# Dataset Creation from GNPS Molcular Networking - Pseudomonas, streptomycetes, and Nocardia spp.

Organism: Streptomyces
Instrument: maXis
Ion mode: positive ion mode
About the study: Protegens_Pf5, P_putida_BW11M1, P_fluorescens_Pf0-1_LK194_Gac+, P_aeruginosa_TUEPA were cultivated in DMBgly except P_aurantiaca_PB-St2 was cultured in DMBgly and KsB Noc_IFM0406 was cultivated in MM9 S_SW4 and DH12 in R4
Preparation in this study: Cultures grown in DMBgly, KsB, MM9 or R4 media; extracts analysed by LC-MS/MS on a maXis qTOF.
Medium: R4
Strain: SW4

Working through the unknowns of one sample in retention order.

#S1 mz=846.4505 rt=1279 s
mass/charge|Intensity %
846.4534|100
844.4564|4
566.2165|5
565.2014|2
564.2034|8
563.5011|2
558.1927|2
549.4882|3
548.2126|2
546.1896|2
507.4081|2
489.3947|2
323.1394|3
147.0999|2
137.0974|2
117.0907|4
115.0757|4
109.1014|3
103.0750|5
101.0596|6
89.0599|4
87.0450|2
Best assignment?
By mass alone: 115.0757 C6H11O2+, 109.1014 C8H13+, 101.0596 C5H9O2+, 89.0599 C4H9O2+. Possible markers: 89.0599 (polyethylene glycol unit).

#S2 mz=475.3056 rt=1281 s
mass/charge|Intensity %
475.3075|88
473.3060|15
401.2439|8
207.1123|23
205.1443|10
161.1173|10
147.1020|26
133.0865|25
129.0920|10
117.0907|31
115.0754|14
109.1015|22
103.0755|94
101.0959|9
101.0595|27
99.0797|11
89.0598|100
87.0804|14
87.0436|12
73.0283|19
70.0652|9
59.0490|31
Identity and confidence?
Formula candidates: C28H43O6+ 0.67. Assuming C28H43O6+: main product ions: 205.1443 C10H21O4+, 161.1173 C8H17O3+, 147.1020 C7H15O3+, 129.0920 C7H13O2+, 117.0907 C6H13O2+, 115.0754 C6H11O2+, 109.1015 C8H13+, 103.0755 C5H11O2+, 101.0959 C6H13O+, 101.0595 C5H9O2+, 99.0797 C6H11O+, 87.0804 C5H11O+, 87.0436 C4H7O2+, 73.0283 C3H5O2+, 59.0490 C3H7O+.

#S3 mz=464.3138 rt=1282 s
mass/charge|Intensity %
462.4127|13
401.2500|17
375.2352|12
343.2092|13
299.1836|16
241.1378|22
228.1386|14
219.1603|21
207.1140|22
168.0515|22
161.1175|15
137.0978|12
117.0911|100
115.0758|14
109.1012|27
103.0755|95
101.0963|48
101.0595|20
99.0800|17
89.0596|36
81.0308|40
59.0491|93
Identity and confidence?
By mass alone: 161.1175 C8H17O3+, 117.0911 C6H13O2+, 115.0758 C6H11O2+, 109.1012 C8H13+, 103.0755 C5H11O2+, 101.0963 C6H13O+, 101.0595 C5H9O2+, 89.0596 C4H9O2+, 59.0491 C3H7O+. Possible markers: 89.0596 (polyethylene glycol unit).
